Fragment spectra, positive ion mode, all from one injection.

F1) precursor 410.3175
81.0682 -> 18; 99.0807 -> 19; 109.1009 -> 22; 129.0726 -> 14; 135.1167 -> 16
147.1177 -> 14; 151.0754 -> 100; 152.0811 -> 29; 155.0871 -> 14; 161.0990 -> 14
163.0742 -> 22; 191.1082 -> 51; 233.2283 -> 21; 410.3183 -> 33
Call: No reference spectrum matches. Formula: undetermined. By mass alone: 151.0754 C9H11O2+, 135.1167 C10H15+, 109.1009 C8H13+, 99.0807 C6H11O+. Retention 8.3 min.

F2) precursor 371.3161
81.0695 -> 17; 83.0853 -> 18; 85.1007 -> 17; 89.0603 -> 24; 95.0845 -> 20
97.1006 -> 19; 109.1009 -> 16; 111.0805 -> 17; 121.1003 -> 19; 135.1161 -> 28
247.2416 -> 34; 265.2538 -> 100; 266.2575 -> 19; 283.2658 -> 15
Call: Likely formula C22H42O4 ([M+H]+, ion C22H43O4+). Class: Fatty Acyls. Retention 7.5 min.
Chance of each structure for C22H42O4 [M+H]+: 12-butanoyloxyoctadecanoic acid, CCCCCCC(CCCCCCCCCCC(=O)O)OC(=O)CCC (0.09) | 9-butanoyloxyoctadecanoic acid, CCCCCCCCCC(CCCCCCCC(=O)O)OC(=O)CCC (0.06) | something else (0.85)
Fragment ions: 135.1161: C10H15+ | 121.1003: C9H13+ | 111.0805: C7H11O+ | 109.1009: C8H13+ | 97.1006: C7H13+ | 95.0845: C7H11+ | 85.1007: C6H13+ | 83.0853: C6H11+ | 81.0695: C6H9+

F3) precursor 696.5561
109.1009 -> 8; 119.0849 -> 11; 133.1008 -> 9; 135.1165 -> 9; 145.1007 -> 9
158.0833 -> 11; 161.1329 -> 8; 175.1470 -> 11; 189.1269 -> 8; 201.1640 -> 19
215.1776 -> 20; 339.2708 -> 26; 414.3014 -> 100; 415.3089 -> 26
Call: Best ion formula, uncertain: C44H74NO5+. Retention 9.5 min.
Fragment ions: 415.3089: C26H41NO3+• | 414.3014: C26H40NO3+ | 201.1640: C15H21+ | 189.1269: C13H17O+ | 161.1329: C12H17+ | 145.1007: C11H13+ | 135.1165: C10H15+ | 133.1008: C10H13+ | 119.0849: C9H11+ | 109.1009: C8H13+

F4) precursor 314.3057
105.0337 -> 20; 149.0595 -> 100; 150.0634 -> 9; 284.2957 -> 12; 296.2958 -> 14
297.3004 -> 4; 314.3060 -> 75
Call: Likely formula C19H39NO2 ([M+H]+, ion C19H40NO2+). Retention 5.2 min.

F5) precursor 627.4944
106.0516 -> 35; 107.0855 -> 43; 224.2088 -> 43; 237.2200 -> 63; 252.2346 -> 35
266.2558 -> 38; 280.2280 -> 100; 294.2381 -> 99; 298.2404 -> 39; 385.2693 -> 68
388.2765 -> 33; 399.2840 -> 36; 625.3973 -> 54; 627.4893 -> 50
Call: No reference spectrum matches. Formula: undetermined. By mass alone: 107.0855 C8H11+. Retention 8.8 min.

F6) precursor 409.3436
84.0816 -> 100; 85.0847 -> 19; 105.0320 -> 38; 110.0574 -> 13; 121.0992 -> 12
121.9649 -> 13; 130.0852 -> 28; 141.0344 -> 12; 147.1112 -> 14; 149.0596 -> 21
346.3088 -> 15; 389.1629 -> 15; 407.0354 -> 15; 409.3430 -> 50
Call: Tentatively the lipid FA 18:2 amide of lysine (C24H44N2O3, [M+H]+). Retention 4.8 min.
Fragment ions: 409.3430: C24H45N2O3+ (precursor) | 149.0596: C9H9O2+ | 130.0852: C6H12NO2+ | 84.0816: C5H10N+

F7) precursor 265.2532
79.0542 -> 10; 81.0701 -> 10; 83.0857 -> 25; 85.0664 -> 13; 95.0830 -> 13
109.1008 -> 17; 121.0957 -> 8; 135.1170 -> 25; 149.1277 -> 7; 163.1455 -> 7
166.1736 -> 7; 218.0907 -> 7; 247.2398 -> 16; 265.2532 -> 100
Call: Composition C18H33O+; not identified further. May be an in-source fragment. Retention 7.8 min.

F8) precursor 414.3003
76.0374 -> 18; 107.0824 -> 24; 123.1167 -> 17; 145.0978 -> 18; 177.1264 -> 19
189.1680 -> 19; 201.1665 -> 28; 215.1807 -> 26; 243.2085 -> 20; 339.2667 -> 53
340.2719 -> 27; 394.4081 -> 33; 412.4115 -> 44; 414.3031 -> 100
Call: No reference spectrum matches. Formula: undetermined. By mass alone: 123.1167 C9H15+. Retention 9.5 min.

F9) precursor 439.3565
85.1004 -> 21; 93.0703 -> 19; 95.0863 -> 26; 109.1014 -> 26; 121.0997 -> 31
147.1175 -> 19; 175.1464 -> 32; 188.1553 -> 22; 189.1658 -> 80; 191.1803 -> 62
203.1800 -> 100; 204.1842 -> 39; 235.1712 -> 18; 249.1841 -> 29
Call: Composition C30H47O2+; not identified further. Retention 6.7 min.

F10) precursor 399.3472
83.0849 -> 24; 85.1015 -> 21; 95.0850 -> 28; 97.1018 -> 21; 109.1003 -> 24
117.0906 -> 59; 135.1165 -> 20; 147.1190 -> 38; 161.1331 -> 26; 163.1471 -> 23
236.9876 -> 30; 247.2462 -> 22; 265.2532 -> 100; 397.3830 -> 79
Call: Likely formula C24H46O4 ([M+H]+, ion C24H47O4+). Retention 8.1 min.

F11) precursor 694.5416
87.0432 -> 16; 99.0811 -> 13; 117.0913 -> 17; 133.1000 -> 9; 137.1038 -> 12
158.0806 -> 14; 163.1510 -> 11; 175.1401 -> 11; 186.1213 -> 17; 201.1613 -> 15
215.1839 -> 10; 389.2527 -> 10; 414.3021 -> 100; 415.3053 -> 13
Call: Best ion formula, uncertain: C44H72NO5+. Retention 9.0 min.

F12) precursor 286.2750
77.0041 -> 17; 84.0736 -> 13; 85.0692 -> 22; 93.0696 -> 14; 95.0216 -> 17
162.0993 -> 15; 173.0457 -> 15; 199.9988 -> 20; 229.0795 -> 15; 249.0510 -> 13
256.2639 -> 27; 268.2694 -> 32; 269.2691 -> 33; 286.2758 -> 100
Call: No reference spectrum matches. Formula: undetermined. Mass differences fit CH2O to 256.2639. Retention 4.7 min.

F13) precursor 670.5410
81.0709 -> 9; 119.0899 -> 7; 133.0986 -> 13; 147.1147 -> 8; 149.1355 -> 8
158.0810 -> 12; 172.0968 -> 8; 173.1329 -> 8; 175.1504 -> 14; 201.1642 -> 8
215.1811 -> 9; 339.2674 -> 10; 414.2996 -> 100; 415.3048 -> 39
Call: Best ion formula, uncertain: C42H72NO5+. Retention 9.4 min.
Fragment ions: 414.2996: C26H40NO3+ | 339.2674: C24H35O+ | 201.1642: C15H21+ | 173.1329: C13H17+ | 172.0968: C8H14NO3+ | 158.0810: C7H12NO3+

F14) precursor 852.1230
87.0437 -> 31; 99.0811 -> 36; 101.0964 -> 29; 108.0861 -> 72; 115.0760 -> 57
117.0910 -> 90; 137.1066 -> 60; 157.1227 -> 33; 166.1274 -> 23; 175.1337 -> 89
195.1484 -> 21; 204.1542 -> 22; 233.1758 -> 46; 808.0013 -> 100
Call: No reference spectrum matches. Formula: undetermined. By mass alone: 157.1227 C9H17O2+, 117.0910 C6H13O2+, 101.0964 C6H13O+, 87.0437 C4H7O2+. Retention 9.2 min.

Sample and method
Sample origin: Homo sapiens
MS platform: maXis
Sample: extract: 90% EtOH; clinical group: vaginal birth; material: stool; treatment: antibiotic use within <6 months
Title: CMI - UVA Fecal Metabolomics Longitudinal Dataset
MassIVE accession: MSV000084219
